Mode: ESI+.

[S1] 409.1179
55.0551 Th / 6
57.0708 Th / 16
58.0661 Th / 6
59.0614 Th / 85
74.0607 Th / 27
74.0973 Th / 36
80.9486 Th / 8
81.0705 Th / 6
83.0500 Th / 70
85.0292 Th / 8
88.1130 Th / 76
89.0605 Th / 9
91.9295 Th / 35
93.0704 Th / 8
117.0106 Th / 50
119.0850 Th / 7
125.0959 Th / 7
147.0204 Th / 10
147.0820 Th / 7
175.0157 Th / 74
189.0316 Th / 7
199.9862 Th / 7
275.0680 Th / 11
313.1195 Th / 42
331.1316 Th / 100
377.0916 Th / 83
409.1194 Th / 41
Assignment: Losses from the precursor: CH4O to 377.0916. By mass alone: 93.0704 C7H9+, 89.0605 C4H9O2+, 88.1130 C5H14N+, 85.0292 C4H5O2+, 81.0705 C6H9+, 74.0973 C4H12N+, 74.0607 C3H8NO+, 59.0614 C2H7N2+, 58.0661 C3H8N+, 57.0708 C4H9+, 55.0551 C4H7+. RT = 130 s

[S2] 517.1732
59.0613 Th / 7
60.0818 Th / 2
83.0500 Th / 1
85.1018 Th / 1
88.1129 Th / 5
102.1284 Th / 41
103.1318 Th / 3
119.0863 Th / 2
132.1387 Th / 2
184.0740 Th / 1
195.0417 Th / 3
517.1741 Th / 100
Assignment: By mass alone: 102.1284 C6H16N+, 88.1129 C5H14N+, 60.0818 C3H10N+, 59.0613 C2H7N2+. RT = 135 s

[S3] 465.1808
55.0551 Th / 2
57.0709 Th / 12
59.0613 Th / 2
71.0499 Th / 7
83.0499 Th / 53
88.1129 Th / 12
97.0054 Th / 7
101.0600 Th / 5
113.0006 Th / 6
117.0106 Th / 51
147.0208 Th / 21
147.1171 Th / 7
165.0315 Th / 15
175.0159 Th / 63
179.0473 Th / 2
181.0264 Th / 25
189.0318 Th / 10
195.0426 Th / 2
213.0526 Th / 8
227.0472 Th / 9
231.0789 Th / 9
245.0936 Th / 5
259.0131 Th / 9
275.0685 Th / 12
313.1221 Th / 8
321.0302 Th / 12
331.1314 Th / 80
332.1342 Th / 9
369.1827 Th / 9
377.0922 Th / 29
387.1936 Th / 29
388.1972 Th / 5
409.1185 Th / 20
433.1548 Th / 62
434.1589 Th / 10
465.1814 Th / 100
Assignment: Tentative composition C20H35O8P2+. This ion alone may not settle the call. Confidence 0.70. RT = 135 s.
Assigned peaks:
- m/z 465.1814 precursor
- m/z 433.1548 C19H31O7P2+ (loss of CH4O)
- m/z 409.1185 C16H27O8P2+ (loss of C4H8)
- m/z 377.0922 C15H23O7P2+ (loss of C5H12O)
- m/z 369.1827 C19H30O5P+ (loss of CH5O3P)
- m/z 321.0302 C11H15O7P2+
- m/z 313.1221 C15H22O5P+
- m/z 259.0131 C6H13O7P2+
- m/z 245.0936 C11H18O4P+
- m/z 231.0789 C10H16O4P+
- m/z 227.0472 C10H12O4P+
- m/z 189.0318 C7H10O4P+
- m/z 181.0264 C5H10O5P+
- m/z 175.0159 C6H8O4P+
- m/z 165.0315 C5H10O4P+
- m/z 147.1171 C11H15+
- m/z 147.0208 C5H8O3P+
- m/z 113.0006 CH6O4P+
- m/z 101.0600 C5H9O2+
- m/z 97.0054 CH6O3P+
- m/z 83.0499 C5H7O+
- m/z 71.0499 C4H7O+
- m/z 57.0709 C4H9+

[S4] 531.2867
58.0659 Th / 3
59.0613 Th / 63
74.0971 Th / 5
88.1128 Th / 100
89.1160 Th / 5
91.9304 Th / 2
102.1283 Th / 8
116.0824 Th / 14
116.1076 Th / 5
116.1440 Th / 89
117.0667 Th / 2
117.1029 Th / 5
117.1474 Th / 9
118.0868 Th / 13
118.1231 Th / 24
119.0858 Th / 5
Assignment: By mass alone: 119.0858 C9H11+, 118.1231 C6H16NO+, 118.0868 C5H12NO2+, 116.1440 C7H18N+, 102.1283 C6H16N+, 88.1128 C5H14N+, 74.0971 C4H12N+, 59.0613 C2H7N2+. RT = 131 s

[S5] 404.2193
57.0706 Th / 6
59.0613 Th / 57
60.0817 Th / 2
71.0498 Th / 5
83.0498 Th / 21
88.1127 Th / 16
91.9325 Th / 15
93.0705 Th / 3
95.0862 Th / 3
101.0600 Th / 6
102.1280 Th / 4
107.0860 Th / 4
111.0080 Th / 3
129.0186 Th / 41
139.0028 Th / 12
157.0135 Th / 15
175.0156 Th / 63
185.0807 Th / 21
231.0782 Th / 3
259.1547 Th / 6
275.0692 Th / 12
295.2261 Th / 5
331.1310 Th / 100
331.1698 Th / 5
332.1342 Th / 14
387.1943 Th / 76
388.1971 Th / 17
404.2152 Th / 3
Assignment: Tentative composition C21H30N3O5+. This ion alone may not settle the call. Confidence 0.53. RT = 131 s.
Assigned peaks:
- m/z 387.1943 C21H27N2O5+ (loss of NH3)
- m/z 331.1310 C17H19N2O5+ (loss of C4H11N)
- m/z 275.0692 C13H11N2O5+
- m/z 259.1547 C13H23O5+
- m/z 157.0135 C6H5O5+
- m/z 129.0186 C5H5O4+
- m/z 101.0600 C5H9O2+
- m/z 88.1127 C5H14N+
- m/z 83.0498 C5H7O+
- m/z 71.0498 C4H7O+
- m/z 59.0613 C2H7N2+
- m/z 57.0706 C4H9+

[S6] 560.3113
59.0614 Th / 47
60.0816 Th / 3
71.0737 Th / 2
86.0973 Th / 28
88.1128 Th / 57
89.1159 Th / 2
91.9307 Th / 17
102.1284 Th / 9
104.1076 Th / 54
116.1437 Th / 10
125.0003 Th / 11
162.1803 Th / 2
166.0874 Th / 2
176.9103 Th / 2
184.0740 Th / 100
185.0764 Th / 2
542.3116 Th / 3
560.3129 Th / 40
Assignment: A weak lead: LPC 18:1, C26H52NO7P, [M+K]+. Confidence 0.50. RT = 133 s.
Assigned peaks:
- m/z 560.3129 precursor
- m/z 116.1437 C7H18N+
- m/z 104.1076 C5H14NO+
- m/z 102.1284 C6H16N+
- m/z 88.1128 C5H14N+
- m/z 86.0973 C5H12N+

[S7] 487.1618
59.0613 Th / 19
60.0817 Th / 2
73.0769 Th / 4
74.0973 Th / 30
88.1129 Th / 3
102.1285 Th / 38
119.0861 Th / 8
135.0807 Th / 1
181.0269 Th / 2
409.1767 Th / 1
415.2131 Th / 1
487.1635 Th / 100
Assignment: Tentative composition C20H34NaO8P2+. This ion alone may not settle the call. RT = 134 s

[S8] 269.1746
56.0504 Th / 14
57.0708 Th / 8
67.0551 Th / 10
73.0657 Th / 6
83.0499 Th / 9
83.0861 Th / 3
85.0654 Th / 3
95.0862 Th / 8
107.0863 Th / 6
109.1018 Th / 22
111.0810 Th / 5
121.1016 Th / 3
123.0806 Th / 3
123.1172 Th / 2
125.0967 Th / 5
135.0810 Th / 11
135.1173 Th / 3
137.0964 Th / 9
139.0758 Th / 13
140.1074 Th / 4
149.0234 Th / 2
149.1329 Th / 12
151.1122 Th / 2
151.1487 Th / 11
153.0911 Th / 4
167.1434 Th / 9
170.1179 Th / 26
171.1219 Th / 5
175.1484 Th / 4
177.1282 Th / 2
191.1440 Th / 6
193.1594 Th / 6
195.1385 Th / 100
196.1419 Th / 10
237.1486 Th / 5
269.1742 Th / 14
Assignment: C15H25O4+; most likely C15H24O4 as [M+H]+. No structure assigned. Confidence 0.88. RT = 134 s.
Assigned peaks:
- m/z 269.1742 precursor
- m/z 237.1486 C14H21O3+ (loss of CH4O)
- m/z 195.1385 C12H19O2+ (loss of C3H6O2)
- m/z 193.1594 C13H21O+ (loss of C2H4O3)
- m/z 191.1440 C13H19O+ (loss of C2H6O3)
- m/z 167.1434 C11H19O+
- m/z 151.1487 C11H19+
- m/z 149.1329 C11H17+
- m/z 139.0758 C8H11O2+
- m/z 137.0964 C9H13O+
- m/z 135.0810 C9H11O+
- m/z 125.0967 C8H13O+
- m/z 111.0810 C7H11O+
- m/z 109.1018 C8H13+
- m/z 107.0863 C8H11+
- m/z 95.0862 C7H11+
- m/z 83.0499 C5H7O+
- m/z 73.0657 C4H9O+
- m/z 67.0551 C5H7+
- m/z 57.0708 C4H9+

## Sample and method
Sample origin: Homo sapiens
Acquired on: Q-Exactive
Preparation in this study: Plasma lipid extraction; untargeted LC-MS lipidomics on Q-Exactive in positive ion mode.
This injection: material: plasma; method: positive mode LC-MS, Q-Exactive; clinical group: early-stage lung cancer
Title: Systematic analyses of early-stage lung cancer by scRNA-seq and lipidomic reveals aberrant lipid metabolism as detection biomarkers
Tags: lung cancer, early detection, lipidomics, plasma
